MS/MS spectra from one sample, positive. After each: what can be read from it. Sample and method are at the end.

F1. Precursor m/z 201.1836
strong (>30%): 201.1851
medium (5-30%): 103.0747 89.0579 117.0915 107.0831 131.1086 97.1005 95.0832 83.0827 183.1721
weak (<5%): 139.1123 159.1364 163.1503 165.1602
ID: Tentative composition C12H25O2+. RT = 6.4 min

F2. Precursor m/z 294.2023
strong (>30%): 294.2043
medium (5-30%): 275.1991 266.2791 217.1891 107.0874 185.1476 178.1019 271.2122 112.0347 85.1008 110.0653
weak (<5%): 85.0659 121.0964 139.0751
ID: Tentative composition C15H29NNaO3+. Another ion of the same compound would help confirm this. RT = 5.9 min

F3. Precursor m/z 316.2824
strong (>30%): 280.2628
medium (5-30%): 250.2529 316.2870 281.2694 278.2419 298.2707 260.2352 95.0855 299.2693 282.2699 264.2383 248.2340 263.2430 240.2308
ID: Tentative composition C18H38NO3+. RT = 5.1 min.
Annotated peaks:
316.2870 precursor
298.2707 C18H36NO2+
280.2628 C18H34NO+
250.2529 C17H32N+
248.2340 C17H30N+
240.2308 C15H30NO+
95.0855 C7H11+

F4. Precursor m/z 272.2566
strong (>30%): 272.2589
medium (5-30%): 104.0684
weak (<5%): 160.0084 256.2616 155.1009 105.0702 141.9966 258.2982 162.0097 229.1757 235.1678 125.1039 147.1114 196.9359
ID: Tentative composition C16H34NO2+. A better scan would help confirm this. RT = 5.0 min

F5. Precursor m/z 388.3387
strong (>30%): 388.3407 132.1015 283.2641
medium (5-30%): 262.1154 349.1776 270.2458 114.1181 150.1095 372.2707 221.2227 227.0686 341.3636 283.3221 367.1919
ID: Tentative composition C22H46NO4+. A better scan would help confirm this. RT = 6.1 min

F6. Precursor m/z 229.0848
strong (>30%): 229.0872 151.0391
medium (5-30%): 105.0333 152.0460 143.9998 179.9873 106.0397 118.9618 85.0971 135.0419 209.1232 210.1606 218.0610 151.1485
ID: Tentatively oxybenzone, COc1ccc(C(=O)c2ccccc2)c(O)c1 or a related isomer (C14H12O3, [M+H]+). RT = 5.6 min

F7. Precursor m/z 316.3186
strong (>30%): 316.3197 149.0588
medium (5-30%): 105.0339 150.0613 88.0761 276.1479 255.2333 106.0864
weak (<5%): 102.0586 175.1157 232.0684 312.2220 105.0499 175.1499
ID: Tentative composition C19H42NO2+. A better scan would help confirm this. RT = 5.6 min

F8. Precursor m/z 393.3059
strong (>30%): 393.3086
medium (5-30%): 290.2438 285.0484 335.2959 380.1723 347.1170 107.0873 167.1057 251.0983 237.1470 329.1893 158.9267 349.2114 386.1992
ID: Tentative composition C21H42N2NaO3+. Another ion of the same compound would help confirm this. RT = 5.3 min

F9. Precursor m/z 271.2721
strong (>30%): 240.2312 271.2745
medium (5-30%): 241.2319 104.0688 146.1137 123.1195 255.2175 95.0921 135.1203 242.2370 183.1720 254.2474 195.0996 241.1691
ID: Tentatively putrescine-C12:0, CCCCCCCCCCCC(=O)NCCCCN or a related isomer (C16H34N2O, [M+H]+). RT = 5.0 min.
Annotated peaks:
271.2745 precursor
254.2474 C16H32NO+
240.2312 C15H30NO+
183.1720 C12H23O+

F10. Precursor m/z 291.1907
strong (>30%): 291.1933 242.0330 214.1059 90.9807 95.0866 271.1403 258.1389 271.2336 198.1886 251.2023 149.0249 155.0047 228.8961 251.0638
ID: Tentative composition C16H28NaO3+. Another ion of the same compound would help confirm this. Much of the strong signal is not assigned to this ion. RT = 6.1 min

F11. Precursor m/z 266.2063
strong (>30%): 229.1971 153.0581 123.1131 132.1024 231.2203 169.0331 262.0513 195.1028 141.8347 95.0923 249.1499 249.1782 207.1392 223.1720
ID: Tentative composition C14H29NNaO2+. Another ion of the same compound would help confirm this. RT = 5.4 min

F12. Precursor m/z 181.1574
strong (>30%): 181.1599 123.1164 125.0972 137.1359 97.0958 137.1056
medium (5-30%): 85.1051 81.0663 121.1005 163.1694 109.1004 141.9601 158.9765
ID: Tentative composition C12H21O+. RT = 5.5 min

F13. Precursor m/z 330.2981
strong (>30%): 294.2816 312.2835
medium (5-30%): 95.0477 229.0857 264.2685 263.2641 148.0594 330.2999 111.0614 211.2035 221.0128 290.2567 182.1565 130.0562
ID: Tentative composition C19H40NO3+. A better scan would help confirm this. Much of the strong signal is not assigned to this ion. RT = 5.3 min

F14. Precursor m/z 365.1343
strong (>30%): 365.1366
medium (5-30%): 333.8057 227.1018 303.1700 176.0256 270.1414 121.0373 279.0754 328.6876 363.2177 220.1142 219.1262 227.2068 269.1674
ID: Tentative composition C20H22NaO5+. Another ion of the same compound would help confirm this. RT = 6.1 min

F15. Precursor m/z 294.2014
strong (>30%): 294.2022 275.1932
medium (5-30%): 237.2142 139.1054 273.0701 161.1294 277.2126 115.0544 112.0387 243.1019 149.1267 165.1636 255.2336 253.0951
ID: The ion is C15H29NNaO3+. Another ion of the same compound would help confirm this. RT = 5.9 min

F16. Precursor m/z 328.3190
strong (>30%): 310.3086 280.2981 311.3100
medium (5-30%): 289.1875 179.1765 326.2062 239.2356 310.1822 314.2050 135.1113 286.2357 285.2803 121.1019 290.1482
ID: Tentative composition C20H42NO2+. RT = 6.1 min

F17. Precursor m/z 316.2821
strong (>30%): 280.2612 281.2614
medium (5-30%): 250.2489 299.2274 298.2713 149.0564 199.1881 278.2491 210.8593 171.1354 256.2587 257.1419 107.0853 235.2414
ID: Tentative composition C18H38NO3+. A better scan would help confirm this. RT = 5.1 min

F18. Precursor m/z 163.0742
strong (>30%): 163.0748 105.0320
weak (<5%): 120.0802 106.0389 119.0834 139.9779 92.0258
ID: The ion is C10H11O2+. A better scan would help confirm this. RT = 6.3 min.
Candidates, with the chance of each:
Allyl benzoate, C=CCOC(=O)c1ccccc1 as [M+H]+: 0.30
Benzoylacetone, CC(=O)CC(=O)c1ccccc1 as [M+H]+: 0.09
3-hydroxypropyl benzoate, O=C(OCCCO)c1ccccc1 as [M+H-H2O]+: 0.05
other: 0.56
Annotated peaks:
163.0748 precursor
105.0320 C7H5O+

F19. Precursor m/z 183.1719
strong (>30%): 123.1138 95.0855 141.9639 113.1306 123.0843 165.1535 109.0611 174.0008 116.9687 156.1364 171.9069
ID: Tentative composition C12H23O+. A better scan would help confirm this. Much of the strong signal is not assigned to this ion. RT = 5.3 min

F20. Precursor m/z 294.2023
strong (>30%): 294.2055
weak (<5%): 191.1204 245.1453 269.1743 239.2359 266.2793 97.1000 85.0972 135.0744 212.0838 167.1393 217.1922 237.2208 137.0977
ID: Tentative composition C15H29NNaO3+. Another ion of the same compound would help confirm this. RT = 5.8 min

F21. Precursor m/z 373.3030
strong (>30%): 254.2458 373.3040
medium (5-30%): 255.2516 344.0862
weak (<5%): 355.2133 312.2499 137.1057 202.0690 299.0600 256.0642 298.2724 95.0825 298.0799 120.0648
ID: Likely CCCCCCCCCCCCCC(=O)NCCN(CCO)CC(=O)O or a close isomer (C20H40N2O4, [M+H]+). A better scan would help confirm this. RT = 5.2 min.
Candidates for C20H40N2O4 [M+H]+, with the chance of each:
CCCCCCCCCCCCCC(=O)NCCN(CCO)CC(=O)O: 0.74
other: 0.26
Annotated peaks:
373.3040 precursor
254.2458 C16H32NO+

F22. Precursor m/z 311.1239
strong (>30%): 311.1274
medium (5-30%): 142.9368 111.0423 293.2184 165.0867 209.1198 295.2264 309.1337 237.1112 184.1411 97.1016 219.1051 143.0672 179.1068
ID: Tentative composition C19H19O4+. This spectrum alone may not be enough to confirm it. RT = 4.9 min

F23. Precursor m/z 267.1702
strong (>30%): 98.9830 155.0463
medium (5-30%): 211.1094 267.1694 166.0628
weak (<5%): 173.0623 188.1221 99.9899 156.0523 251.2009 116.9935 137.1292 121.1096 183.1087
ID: [M+H]+ of C12H27O4P, probably Tributyl phosphate, CCCCOP(=O)(OCCCC)OCCCC. RT = 5.9 min.
Candidates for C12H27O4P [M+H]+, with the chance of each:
Tributyl phosphate, CCCCOP(=O)(OCCCC)OCCCC: 0.88
other: 0.12
Annotated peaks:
267.1694 precursor
211.1094 C8H20O4P+ (piece *OP(=O)(OCCCC)OCCCC)
155.0463 C4H12O4P+
98.9830 H4O4P+

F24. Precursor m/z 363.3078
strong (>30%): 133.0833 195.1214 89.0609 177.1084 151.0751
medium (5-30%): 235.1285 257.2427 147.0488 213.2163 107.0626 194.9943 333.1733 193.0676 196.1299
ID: Tentative composition C20H43O5+. Much of the strong signal is not assigned to this ion. RT = 5.8 min

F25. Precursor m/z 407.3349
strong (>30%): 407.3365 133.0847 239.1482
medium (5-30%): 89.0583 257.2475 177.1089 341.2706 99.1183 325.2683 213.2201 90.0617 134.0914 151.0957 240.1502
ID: Tentatively Laureth-5, CCCCCCCCCCCCOCCOCCOCCOCCOCCO or a related isomer (C22H46O6, [M+H]+). RT = 6.7 min.
Candidates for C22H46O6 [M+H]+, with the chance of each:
Laureth-5, CCCCCCCCCCCCOCCOCCOCCOCCOCCO: 0.62
CCCCCCCCCC(C)COCCOCCOCCOCCOCCO: 0.04
CCCCCCCC(C)CCCOCCOCCOCCOCCOCCO: 0.03
CCCCCCCCC(C)CCOCCOCCOCCOCCOCCO: 0.03
CCCCCCC(C)CCCCOCCOCCOCCOCCOCCO: 0.03
other: 0.25
Annotated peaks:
407.3365 precursor
341.2706 C20H37O4+
257.2475 C16H33O2+
239.1482 C10H23O6+
213.2201 C14H29O+
151.0957 C6H15O4+
99.1183 C7H15+

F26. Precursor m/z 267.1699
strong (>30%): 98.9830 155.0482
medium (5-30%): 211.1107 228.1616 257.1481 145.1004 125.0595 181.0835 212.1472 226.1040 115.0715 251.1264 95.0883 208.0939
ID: [M+H]+ of C12H27O4P; best candidate, uncertain: Tributyl phosphate, CCCCOP(=O)(OCCCC)OCCCC. RT = 5.9 min.
Candidates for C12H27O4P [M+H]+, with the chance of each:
Tributyl phosphate, CCCCOP(=O)(OCCCC)OCCCC: 0.58
Triisobutyl phosphate, CC(C)COP(=O)(OCC(C)C)OCC(C)C: 0.05
other: 0.37
Annotated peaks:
211.1107 C8H20O4P+
155.0482 C4H12O4P+
145.1004 C11H13+
98.9830 H4O4P+

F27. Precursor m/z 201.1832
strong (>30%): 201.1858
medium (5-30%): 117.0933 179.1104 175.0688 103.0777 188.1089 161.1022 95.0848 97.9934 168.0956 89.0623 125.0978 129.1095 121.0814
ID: Tentative composition C12H25O2+. A better scan would help confirm this. Much of the strong signal is not assigned to this ion. RT = 6.5 min

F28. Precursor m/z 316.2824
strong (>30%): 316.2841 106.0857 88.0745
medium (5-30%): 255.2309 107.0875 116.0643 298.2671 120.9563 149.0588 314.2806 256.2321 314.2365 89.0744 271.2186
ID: C18H38NO3+; most likely C18H37NO3 as [M+H]+. No structure assigned. RT = 6.0 min.
Candidates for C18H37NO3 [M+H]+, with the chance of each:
N,N-bis(2-hydroxyethyl)tetradecanamide, CCCCCCCCCCCCCC(=O)N(CCO)CCO: 0.38
other: 0.62
Annotated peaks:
316.2841 precursor
255.2309 C16H31O2+
106.0857 C4H12NO2+
88.0745 C4H10NO+

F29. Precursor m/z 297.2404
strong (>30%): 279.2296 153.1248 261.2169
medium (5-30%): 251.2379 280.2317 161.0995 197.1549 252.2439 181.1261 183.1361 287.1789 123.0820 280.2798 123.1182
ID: Tentative composition C18H33O3+. RT = 6.6 min

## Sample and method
Source: Homo sapiens
Mass spectrometer: maXis
Study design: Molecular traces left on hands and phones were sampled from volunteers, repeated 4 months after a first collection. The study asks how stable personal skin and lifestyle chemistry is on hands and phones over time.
Sample metadata: material: hand skin swab; time: 4 months after first collection (Time2); method: maXis Impact, ESI positive; extract: ethanol-water (1:1)
Dataset: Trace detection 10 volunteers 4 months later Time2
